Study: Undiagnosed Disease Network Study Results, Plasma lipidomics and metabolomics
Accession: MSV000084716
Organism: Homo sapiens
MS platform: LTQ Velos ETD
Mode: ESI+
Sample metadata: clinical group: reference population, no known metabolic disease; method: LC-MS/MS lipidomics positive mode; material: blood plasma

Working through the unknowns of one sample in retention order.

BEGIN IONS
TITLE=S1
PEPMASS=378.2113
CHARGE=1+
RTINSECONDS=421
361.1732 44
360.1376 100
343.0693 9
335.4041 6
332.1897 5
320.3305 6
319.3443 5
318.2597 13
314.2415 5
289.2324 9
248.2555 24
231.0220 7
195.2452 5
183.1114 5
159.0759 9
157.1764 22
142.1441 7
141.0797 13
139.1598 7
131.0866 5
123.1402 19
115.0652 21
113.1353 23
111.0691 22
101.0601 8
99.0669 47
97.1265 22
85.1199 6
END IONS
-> Best ion formula, uncertain: C17H32NO8+. This scan alone may not settle the call.

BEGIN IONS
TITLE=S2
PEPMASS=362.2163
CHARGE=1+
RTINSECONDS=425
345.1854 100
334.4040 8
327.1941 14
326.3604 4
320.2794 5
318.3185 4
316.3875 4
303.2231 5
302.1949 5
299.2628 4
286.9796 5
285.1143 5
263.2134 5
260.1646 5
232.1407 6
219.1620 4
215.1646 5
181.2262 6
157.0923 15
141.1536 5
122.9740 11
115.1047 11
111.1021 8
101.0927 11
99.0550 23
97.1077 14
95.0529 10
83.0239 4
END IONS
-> Ion formula C17H32NO7+; adduct and structure open. This scan alone may not settle the call.

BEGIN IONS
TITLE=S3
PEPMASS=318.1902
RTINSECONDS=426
301.1634 100 C15H25O6+ (NH3 lost)
283.1630 11
243.0575 10
183.2322 4
169.1156 8
157.1443 35
141.1487 4
127.0676 4
125.1593 5
123.0699 5
115.0994 9
113.0439 9
111.1216 4
109.0871 7
99.0396 22
97.1035 12
95.0910 7
END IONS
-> Ion C15H28NO6+, likely [M+NH4]+ of C15H24O6; structure open. This scan alone may not settle the call. (p = 0.87)

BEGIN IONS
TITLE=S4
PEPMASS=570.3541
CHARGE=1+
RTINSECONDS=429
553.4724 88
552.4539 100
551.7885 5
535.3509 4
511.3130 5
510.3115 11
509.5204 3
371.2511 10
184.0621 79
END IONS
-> Ion formula C30H53NO7P+; adduct and structure open. This scan alone may not settle the call. Much of the strong signal is not assigned to this ion.

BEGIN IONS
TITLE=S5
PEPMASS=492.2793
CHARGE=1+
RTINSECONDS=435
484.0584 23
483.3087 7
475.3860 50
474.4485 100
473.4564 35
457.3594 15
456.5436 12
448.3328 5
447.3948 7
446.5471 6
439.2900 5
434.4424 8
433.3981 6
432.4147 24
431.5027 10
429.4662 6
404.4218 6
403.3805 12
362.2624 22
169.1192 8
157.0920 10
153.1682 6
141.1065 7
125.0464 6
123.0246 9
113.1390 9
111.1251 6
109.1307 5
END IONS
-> Ion formula C23H42NO10+; adduct and structure open. This scan alone may not settle the call.

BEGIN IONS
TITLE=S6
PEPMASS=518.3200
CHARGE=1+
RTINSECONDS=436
518.3212 21 C24H50NNaO7P+ precursor
459.2479 100 C21H41NaO7P+ (C3H9N lost)
335.2552 3
313.2735 72 C19H37O3+
146.9817 100 C2H5NaO4P+
END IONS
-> Tentatively the lipid LPC 16:0 (C24H50NO7P, [M+Na]+). (p = 0.64)

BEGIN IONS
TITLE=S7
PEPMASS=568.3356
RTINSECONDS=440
568.3359 15 C28H52NNaO7P+ precursor
509.2625 100 C25H43NaO7P+ (C3H9N lost)
146.9816 5 C2H5NaO4P+
104.1067 39 C5H14NO+
END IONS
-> Ion C28H52NNaO7P+, likely [M+Na]+ of C28H52NO7P; structure open. Likely class: Glycerophospholipids. (p = 0.92)

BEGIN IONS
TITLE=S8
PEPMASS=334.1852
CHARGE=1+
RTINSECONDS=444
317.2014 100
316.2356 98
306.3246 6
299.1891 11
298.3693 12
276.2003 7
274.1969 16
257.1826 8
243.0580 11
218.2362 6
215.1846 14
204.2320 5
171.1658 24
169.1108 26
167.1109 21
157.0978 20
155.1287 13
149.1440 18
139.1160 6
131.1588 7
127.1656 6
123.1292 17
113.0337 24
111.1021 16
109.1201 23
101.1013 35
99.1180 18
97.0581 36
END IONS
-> Ion formula C15H28NO7+; adduct and structure open. This scan alone may not settle the call.

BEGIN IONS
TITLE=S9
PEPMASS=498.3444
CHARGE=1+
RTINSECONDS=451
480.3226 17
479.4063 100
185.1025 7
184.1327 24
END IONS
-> Best ion formula, uncertain: C24H51NO7P+. The selected precursor is its M+2 isotope peak.

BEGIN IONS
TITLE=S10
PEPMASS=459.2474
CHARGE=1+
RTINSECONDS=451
459.2477 100 C21H41NaO7P+ precursor
415.2216 3 C19H37NaO6P+ (C2H4O lost)
313.2735 20 C19H37O3+ (C2H4NaO4P lost)
176.9922 1
146.9817 24 C2H5NaO4P+
END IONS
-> Tentatively C=COP(=O)(O)OCC(O)COC(=O)CCCCCCCCCCCCCCC or a related isomer (C21H41O7P, [M+Na]+). Likely class: Glycerophospholipids. (p = 0.51).
Candidates for C21H41O7P [M+Na]+, with the chance of each: C=COP(=O)(O)OCC(O)COC(=O)CCCCCCCCCCCCCCC: 0.25; CCCCCCCCCCCCCCCC(=O)OCC(O)COP1(=O)OCCO1 (in silico): 0.10; other: 0.65

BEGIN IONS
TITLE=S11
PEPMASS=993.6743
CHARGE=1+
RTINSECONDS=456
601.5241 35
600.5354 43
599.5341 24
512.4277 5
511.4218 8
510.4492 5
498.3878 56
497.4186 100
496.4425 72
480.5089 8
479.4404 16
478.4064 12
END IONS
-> Best ion formula, uncertain: C48H101N2O14P2+. The selected precursor is its M+2 isotope peak. (p = 0.89)

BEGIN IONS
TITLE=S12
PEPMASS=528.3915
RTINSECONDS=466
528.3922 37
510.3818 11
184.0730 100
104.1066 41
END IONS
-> Precursor loses H2O to 510.3818. Low-mass fragments fit 104.1066 C5H14NO+.

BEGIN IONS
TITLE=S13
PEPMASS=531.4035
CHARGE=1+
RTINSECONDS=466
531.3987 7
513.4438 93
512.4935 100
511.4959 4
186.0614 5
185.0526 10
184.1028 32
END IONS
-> Best ion formula, uncertain: C33H55O5+. This scan alone may not settle the call. Much of the strong signal is not assigned to this ion.

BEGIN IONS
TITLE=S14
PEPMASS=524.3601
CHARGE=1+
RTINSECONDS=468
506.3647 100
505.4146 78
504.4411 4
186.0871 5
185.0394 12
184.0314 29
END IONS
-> Ion formula C26H53NO7P+; adduct and structure open. The selected precursor is its M+2 isotope peak.

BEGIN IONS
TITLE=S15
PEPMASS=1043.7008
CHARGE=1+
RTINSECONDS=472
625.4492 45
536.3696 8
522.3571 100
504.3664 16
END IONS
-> Ion formula C52H105N2O14P2+; adduct and structure open. This scan alone may not settle the call. Much of the strong signal is not assigned to this ion.

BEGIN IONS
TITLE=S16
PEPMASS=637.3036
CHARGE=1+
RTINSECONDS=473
637.3053 14 C33H51O8P2+ precursor
582.2465 11
581.2421 100 C29H43O8P2+ (C4H8 lost)
526.1835 4
525.1801 40 C25H35O8P2+ (C8H16 lost)
469.1174 4 C21H27O8P2+ (C12H24 lost)
393.0861 17 C15H23O8P2+
337.0234 8 C11H15O8P2+
END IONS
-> Best ion formula, uncertain: C33H51O8P2+. (p = 0.58).
Candidates for C33H50O8P2 [M+H]+, with the chance of each: CC(C)(C)c1ccc(OP2(=O)OCC3(CO2)COP(=O)(Oc2ccc(C(C)(C)C)cc2C(C)(C)C)OC3)c(C(C)(C)C)c1: 0.47; other: 0.53

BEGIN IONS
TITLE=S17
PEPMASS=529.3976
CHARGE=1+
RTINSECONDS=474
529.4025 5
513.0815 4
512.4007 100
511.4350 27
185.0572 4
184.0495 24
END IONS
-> Best ion formula, uncertain: C32H53N2O4+. This scan alone may not settle the call.

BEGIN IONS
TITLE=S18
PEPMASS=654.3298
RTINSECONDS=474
654.3309 100 C33H54NO8P2+ precursor
637.3048 35 C33H51O8P2+ (NH3 lost)
598.2689 65 C29H46NO8P2+ (C4H8 lost)
581.2416 21 C29H43O8P2+ (C4H11N lost)
542.2060 12 C25H38NO8P2+ (C8H16 lost)
525.1769 3 C25H35O8P2+ (C8H19N lost)
369.1818 39 C19H30O5P+
368.1999 2
313.1193 5 C15H22O5P+
283.1105 2
230.0933 2
184.0731 26 C5H15NO4P+
END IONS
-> Best ion formula, uncertain: C33H54NO8P2+. This scan alone may not settle the call. (p = 0.79)

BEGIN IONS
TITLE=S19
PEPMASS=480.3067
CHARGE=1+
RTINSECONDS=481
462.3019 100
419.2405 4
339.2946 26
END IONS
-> Best ion formula, uncertain: C23H47NO7P+.
